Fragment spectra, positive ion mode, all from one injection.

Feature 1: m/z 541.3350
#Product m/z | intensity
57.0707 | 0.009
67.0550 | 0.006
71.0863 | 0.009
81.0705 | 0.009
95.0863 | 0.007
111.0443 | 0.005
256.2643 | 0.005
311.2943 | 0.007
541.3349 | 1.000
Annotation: Tentative composition C33H49O4S+. CE 27.5.
Ranked candidates for C33H49O4S [M]+: di(decanoyloxy)methyl-diphenylsulfanium, CCCCCCCCCC(=O)OC(OC(=O)CCCCCCCCC)[S+](c1ccccc1)c1ccccc1 (0.12); not listed (0.88)
Peak assignments: 541.3349: C33H49O4S+ (precursor); 311.2943: C20H39O2+; 111.0443: C6H7O2+; 95.0863: C7H11+; 81.0705: C6H9+; 71.0863: C5H11+; 67.0550: C5H7+; 57.0707: C4H9+

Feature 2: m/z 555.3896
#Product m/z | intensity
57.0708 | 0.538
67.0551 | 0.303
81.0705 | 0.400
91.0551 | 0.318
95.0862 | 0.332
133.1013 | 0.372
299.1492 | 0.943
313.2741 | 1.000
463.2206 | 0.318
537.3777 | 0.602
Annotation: Tentative composition C31H55O8+. CE 27.5.
Peak assignments: 313.2741: C19H37O3+; 299.1492: C15H23O6+; 133.1013: C10H13+; 95.0862: C7H11+; 91.0551: C7H7+; 81.0705: C6H9+; 67.0551: C5H7+; 57.0708: C4H9+

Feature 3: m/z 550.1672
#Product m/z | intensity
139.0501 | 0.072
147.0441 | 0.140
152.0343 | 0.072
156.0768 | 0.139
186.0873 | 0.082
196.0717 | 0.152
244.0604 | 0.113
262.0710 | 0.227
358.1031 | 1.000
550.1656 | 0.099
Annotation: Low-mass fragments fit 156.0768 C6H10N3O2+, 139.0501 C6H7N2O2+. Ranked ion formulas (unconfirmed): C24H28N3O12+ (score 0.18, explains 95%). CE 27.5.

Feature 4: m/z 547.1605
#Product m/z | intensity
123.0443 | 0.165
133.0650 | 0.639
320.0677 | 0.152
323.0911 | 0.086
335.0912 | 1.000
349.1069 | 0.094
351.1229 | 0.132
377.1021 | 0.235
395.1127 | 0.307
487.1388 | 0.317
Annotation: Tentative composition C30H27O10+. CE 27.5.
Peak assignments: 487.1388: C28H23O8+ (loss of C2H4O2); 395.1127: C22H19O7+; 377.1021: C22H17O6+; 351.1229: C21H19O5+; 349.1069: C21H17O5+; 335.0912: C20H15O5+; 323.0911: C19H15O5+; 320.0677: C19H12O5+•; 133.0650: C9H9O+; 123.0443: C7H7O2+

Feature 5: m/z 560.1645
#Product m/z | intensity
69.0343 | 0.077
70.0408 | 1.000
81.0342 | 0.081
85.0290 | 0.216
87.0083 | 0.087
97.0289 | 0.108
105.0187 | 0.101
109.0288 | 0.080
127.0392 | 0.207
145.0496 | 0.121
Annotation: Low-mass fragments fit 145.0496 C6H9O4+, 127.0392 C6H7O3+, 109.0288 C6H5O2+, 105.0187 C3H5O4+, 97.0289 C5H5O2+, 87.0083 C3H3O3+, 85.0290 C4H5O2+, 81.0342 C5H5O+. CE 27.5.

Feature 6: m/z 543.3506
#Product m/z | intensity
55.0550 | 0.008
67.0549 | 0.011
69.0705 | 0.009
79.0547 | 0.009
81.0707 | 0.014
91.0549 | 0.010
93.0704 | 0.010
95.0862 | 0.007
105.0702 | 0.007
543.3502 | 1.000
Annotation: Tentative composition C33H51O4S+. CE 27.5.
Peak assignments: 543.3502: C33H51O4S+ (precursor); 105.0702: C8H9+; 95.0862: C7H11+; 93.0704: C7H9+; 91.0549: C7H7+; 81.0707: C6H9+; 79.0547: C6H7+; 69.0705: C5H9+; 67.0549: C5H7+; 55.0550: C4H7+

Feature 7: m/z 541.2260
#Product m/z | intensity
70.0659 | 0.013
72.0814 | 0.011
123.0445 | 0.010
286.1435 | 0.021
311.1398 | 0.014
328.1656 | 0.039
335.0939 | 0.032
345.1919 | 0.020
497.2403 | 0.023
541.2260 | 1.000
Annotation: Low-mass fragments fit 123.0445 C7H7O2+, 72.0814 C4H10N+. CE 27.5.

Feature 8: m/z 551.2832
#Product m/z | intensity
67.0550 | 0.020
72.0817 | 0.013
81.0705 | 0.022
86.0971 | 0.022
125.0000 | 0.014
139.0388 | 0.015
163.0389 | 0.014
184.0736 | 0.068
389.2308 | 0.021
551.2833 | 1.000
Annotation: Mass differences fit C6H10O5 to 389.2308. Low-mass fragments fit 139.0388 C7H7O3+, 86.0971 C5H12N+, 81.0705 C6H9+. CE 27.5.

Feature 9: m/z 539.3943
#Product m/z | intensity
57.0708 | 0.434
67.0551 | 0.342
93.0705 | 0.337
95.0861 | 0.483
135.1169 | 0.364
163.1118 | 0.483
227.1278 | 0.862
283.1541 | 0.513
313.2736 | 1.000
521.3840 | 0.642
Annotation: Tentative composition C31H55O7+. CE 27.5.
Peak assignments: 521.3840: C31H53O6+ (loss of H2O); 313.2736: C19H37O3+; 283.1541: C15H23O5+; 227.1278: C12H19O4+; 163.1118: C11H15O+; 135.1169: C10H15+; 95.0861: C7H11+; 93.0705: C7H9+; 67.0551: C5H7+; 57.0708: C4H9+

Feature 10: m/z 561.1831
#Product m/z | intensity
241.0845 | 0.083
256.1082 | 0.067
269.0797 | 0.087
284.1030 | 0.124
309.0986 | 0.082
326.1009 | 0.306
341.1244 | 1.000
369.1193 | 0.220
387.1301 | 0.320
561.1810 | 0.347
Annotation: Ranked ion formulas (unconfirmed): C25H29N4O11+ (score 0.24, explains 95%). CE 27.5.

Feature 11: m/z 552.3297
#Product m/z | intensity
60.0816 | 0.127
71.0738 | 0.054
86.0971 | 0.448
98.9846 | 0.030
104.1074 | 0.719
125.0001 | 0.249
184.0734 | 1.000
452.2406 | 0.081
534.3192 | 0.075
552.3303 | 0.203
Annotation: Tentatively the lipid LPC 18:2;O2 (C26H50NO9P, [M+H]+). CE 27.5.
Peak assignments: 552.3303: C26H51NO9P+ (precursor); 534.3192: C26H49NO8P+ (loss of H2O); 452.2406: C20H39NO8P+; 184.0734: C5H15NO4P+; 125.0001: C2H6O4P+; 104.1074: C5H14NO+; 86.0971: C5H12N+; 60.0816: C3H10N+

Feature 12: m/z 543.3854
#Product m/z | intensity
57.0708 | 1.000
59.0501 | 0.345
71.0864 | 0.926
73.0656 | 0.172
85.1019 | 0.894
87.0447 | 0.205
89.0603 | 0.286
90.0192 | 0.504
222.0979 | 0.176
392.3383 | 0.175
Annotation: Low-mass fragments fit 89.0603 C4H9O2+, 87.0447 C4H7O2+, 85.1019 C6H13+. Commonly read as 89.0603 (polyethylene glycol unit), though other structures fit. CE 27.5.

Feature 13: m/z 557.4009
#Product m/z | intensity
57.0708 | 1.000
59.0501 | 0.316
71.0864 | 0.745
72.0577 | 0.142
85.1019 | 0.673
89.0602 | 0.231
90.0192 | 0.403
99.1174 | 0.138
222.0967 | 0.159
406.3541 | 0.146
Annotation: Low-mass fragments fit 99.1174 C7H15+, 89.0602 C4H9O2+. Commonly read as 89.0602 (polyethylene glycol unit), though other structures fit. CE 27.5.

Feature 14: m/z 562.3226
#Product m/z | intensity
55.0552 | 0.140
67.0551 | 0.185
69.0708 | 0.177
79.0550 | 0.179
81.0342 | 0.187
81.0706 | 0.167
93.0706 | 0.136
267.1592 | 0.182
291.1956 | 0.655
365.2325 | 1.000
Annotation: Ion C27H48NO11+, likely [M+NH4]+ of C27H44O11; structure open. CE 27.5.
Peak assignments: 365.2325: C21H33O5+; 291.1956: C18H27O3+; 267.1592: C15H23O4+; 93.0706: C7H9+; 81.0706: C6H9+; 81.0342: C5H5O+; 79.0550: C6H7+; 69.0708: C5H9+; 67.0551: C5H7+; 55.0552: C4H7+

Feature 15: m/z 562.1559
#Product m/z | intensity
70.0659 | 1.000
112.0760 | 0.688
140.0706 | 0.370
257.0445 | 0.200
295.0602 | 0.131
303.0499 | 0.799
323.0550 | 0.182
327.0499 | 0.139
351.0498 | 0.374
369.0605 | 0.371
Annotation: Tentative composition C26H28NO13+. CE 27.5.
Peak assignments: 369.0605: C19H13O8+; 351.0498: C19H11O7+; 327.0499: C17H11O7+; 323.0550: C18H11O6+; 303.0499: C15H11O7+; 295.0602: C17H11O5+; 257.0445: C14H9O5+; 140.0706: C7H10NO2+; 112.0760: C6H10NO+; 70.0659: C4H8N+

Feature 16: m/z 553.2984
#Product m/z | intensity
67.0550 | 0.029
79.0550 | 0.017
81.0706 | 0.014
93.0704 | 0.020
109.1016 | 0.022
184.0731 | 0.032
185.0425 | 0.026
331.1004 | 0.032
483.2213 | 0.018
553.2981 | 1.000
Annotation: Low-mass fragments fit 109.1016 C8H13+, 93.0704 C7H9+, 81.0706 C6H9+. CE 27.5.

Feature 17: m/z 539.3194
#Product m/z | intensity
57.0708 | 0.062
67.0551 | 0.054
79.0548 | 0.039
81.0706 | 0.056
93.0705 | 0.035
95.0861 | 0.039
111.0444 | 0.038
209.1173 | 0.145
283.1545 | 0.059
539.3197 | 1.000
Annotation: Low-mass fragments fit 111.0444 C6H7O2+, 95.0861 C7H11+, 93.0705 C7H9+, 79.0548 C6H7+. CE 27.5.

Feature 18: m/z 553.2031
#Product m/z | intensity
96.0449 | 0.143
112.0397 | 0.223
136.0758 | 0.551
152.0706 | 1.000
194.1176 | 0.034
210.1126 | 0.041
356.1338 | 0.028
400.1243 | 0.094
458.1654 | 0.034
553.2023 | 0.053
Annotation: Ranked ion formulas (unconfirmed): C25H33N2O12+ (score 0.65, explains 97%). Under C25H33N2O12+: main product ions: 400.1243 C17H22NO10+, 210.1126 C11H16NO3+, 152.0706 C8H10NO2+, 136.0758 C8H10NO+, 112.0397 C5H6NO2+, 96.0449 C5H6NO+. CE 27.5.

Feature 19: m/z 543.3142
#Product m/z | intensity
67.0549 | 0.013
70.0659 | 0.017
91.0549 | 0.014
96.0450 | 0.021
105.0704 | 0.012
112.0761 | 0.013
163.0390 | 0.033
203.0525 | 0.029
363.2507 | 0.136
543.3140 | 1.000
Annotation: Mass differences fit C6H12O6 to 363.2507. Low-mass fragments fit 112.0761 C6H10NO+, 105.0704 C8H9+, 96.0450 C5H6NO+, 91.0549 C7H7+, 67.0549 C5H7+. CE 27.5.

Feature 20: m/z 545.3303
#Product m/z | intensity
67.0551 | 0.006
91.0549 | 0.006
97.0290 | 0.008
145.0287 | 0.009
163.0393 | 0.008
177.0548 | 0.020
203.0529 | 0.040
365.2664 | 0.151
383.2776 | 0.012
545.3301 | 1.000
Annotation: Tentative composition C26H50NaO10+. CE 27.5.
Peak assignments: 545.3301: C26H50NaO10+ (precursor); 383.2776: C20H40NaO5+; 365.2664: C20H38NaO4+; 203.0529: C6H12NaO6+; 177.0548: C10H9O3+; 163.0393: C9H7O3+; 145.0287: C9H5O2+; 97.0290: C5H5O2+

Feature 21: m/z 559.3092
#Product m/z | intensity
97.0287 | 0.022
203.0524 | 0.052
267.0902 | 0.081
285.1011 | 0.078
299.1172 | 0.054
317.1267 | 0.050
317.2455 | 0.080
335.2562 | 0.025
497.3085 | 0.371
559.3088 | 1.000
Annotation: Tentative composition C26H48NaO11+. CE 27.5.
Peak assignments: 559.3088: C26H48NaO11+ (precursor); 497.3085: C25H46NaO8+ (loss of CH2O3); 335.2562: C19H36NaO3+; 317.2455: C19H34NaO2+; 203.0524: C6H12NaO6+; 97.0287: C5H5O2+

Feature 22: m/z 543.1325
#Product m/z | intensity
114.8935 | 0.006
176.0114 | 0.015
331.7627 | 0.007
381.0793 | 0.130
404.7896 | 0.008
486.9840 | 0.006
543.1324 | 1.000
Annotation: Tentative composition C21H28NaO15+. CE 27.5.
Peak assignments: 543.1324: C21H28NaO15+ (precursor); 381.0793: C15H18NaO10+

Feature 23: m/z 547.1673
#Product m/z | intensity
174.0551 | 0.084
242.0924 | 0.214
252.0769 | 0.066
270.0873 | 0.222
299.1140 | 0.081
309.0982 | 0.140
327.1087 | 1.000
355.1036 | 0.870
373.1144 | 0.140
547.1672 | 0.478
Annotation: Ranked ion formulas (unconfirmed): C24H27N4O11+ (score 0.12, explains 91%). CE 27.5.

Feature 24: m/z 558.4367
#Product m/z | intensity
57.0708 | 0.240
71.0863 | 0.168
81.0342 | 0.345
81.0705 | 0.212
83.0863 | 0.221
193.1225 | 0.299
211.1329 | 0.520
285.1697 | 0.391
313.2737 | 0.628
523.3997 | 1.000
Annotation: Tentative composition C31H60NO7+. CE 27.5.
Peak assignments: 523.3997: C31H55O6+ (loss of H2O + NH3); 313.2737: C19H37O3+; 285.1697: C15H25O5+; 211.1329: C12H19O3+; 193.1225: C12H17O2+; 83.0863: C6H11+; 81.0705: C6H9+; 81.0342: C5H5O+; 71.0863: C5H11+; 57.0708: C4H9+

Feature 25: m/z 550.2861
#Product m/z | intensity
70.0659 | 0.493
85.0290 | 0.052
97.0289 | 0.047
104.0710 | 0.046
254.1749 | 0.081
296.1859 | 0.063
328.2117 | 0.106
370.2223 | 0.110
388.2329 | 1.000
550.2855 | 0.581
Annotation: Mass differences fit C6H10O5 to 388.2329, C6H12O6 to 370.2223. Low-mass fragments fit 85.0290 C4H5O2+. CE 27.5.

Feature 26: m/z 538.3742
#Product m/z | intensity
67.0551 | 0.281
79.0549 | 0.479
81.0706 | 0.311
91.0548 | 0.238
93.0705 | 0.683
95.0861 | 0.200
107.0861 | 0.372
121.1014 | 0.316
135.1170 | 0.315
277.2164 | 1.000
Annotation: Ion C30H52NO7+, likely [M+NH4]+ of C30H48O7; structure open. CE 27.5.
Peak assignments: 277.2164: C18H29O2+; 135.1170: C10H15+; 121.1014: C9H13+; 107.0861: C8H11+; 95.0861: C7H11+; 93.0705: C7H9+; 91.0548: C7H7+; 81.0706: C6H9+; 79.0549: C6H7+; 67.0551: C5H7+

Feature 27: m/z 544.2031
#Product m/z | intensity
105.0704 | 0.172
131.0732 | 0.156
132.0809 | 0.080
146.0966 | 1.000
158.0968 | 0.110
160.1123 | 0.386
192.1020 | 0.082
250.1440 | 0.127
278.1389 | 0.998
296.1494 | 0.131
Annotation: Tentative composition C24H34NO13+. CE 27.5.
Peak assignments: 296.1494: C15H22NO5+; 278.1389: C15H20NO4+; 250.1440: C14H20NO3+; 192.1020: C11H14NO2+; 160.1123: C11H14N+; 158.0968: C11H12N+; 146.0966: C10H12N+; 132.0809: C9H10N+; 131.0732: C9H9N+•; 105.0704: C8H9+

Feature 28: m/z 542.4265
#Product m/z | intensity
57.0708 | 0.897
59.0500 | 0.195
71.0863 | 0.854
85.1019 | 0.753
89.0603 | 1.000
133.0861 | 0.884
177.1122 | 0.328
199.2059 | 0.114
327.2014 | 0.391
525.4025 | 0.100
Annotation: [M+NH4]+ of C27H56O9; a weak lead is CCCCCCCCCCOCC(C)OCCOCCOCCOCCOCCOCCOCCO or something close to it. CE 27.5.
Ranked candidates for C27H56O9 [M+NH4]+: CCCCCCCCCCOCC(C)OCCOCCOCCOCCOCCOCCOCCO (0.39); CCCCCCCCCCOCCCOCCOCCOCCOCCOCCOCCOCCO (in silico) (0.04); CCCCCCCCCCCOCCOCCOCCOCCOCCOCCOCCOCCO (0.03); not listed (0.54)
Peak assignments: 327.2014: C14H31O8+; 199.2059: C13H27O+; 177.1122: C8H17O4+; 133.0861: C6H13O3+; 89.0603: C4H9O2+; 85.1019: C6H13+; 71.0863: C5H11+; 59.0500: C3H7O+; 57.0708: C4H9+

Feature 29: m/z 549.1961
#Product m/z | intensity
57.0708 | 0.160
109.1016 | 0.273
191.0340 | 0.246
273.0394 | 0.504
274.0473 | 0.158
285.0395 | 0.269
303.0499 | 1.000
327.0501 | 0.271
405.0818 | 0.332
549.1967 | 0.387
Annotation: Tentative composition C27H33O12+. CE 27.5.
Peak assignments: 549.1967: C27H33O12+ (precursor); 405.0818: C19H17O10+; 327.0501: C17H11O7+; 303.0499: C15H11O7+; 285.0395: C15H9O6+; 274.0473: C14H10O6+•; 273.0394: C14H9O6+; 191.0340: C10H7O4+; 109.1016: C8H13+; 57.0708: C4H9+

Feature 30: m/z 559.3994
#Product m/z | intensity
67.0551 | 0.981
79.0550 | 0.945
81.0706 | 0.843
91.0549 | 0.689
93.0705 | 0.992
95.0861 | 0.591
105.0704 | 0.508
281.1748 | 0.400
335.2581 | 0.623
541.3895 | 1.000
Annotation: Tentative composition C34H55O6+. CE 27.5.
Peak assignments: 541.3895: C34H53O5+ (loss of H2O); 335.2581: C21H35O3+; 281.1748: C16H25O4+; 105.0704: C8H9+; 95.0861: C7H11+; 93.0705: C7H9+; 91.0549: C7H7+; 81.0706: C6H9+; 79.0550: C6H7+; 67.0551: C5H7+

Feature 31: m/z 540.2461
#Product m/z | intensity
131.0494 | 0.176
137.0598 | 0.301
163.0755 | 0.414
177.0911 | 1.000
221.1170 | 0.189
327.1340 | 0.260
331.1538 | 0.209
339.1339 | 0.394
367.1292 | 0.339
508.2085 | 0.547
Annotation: Not annotated. CE 27.5.

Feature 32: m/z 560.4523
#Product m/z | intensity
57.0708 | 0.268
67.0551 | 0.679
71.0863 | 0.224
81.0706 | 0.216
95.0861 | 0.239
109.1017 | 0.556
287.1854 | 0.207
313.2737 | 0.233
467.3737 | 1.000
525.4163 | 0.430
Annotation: Tentative composition C31H62NO7+. CE 27.5.
Peak assignments: 525.4163: C31H57O6+ (loss of H2O + NH3); 467.3737: C28H51O5+ (loss of C3H11NO2); 313.2737: C19H37O3+; 287.1854: C15H27O5+; 109.1017: C8H13+; 95.0861: C7H11+; 81.0706: C6H9+; 71.0863: C5H11+; 67.0551: C5H7+; 57.0708: C4H9+

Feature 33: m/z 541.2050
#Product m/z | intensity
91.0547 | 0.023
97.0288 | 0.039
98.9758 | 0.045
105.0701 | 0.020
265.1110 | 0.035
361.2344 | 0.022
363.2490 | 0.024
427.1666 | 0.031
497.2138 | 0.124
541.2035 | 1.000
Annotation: Tentative composition C27H34NaO10+. CE 27.5.

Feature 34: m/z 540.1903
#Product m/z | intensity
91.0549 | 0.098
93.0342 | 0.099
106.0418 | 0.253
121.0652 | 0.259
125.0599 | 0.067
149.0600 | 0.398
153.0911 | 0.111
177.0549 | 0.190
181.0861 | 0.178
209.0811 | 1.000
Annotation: Low-mass fragments fit 125.0599 C7H9O2+, 121.0652 C8H9O+, 93.0342 C6H5O+, 91.0549 C7H7+. Ranked ion formulas (unconfirmed): C19H35NNaO15+ (score 0.17, explains 93%). CE 27.5.

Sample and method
Organism listed for the study: Coffea arabica
Mass spectrometer: Q Exactive
Study: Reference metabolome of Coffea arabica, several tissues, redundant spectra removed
